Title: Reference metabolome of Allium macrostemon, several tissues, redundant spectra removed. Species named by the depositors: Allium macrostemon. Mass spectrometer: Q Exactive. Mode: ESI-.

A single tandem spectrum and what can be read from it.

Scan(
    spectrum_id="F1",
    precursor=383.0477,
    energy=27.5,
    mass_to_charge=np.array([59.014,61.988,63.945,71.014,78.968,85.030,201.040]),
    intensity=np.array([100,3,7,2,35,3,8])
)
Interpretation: Low-mass fragments fit 59.014 C2H3O2-. Tentative formulas, best first: C13H19O9S2- (78% of fragment height).
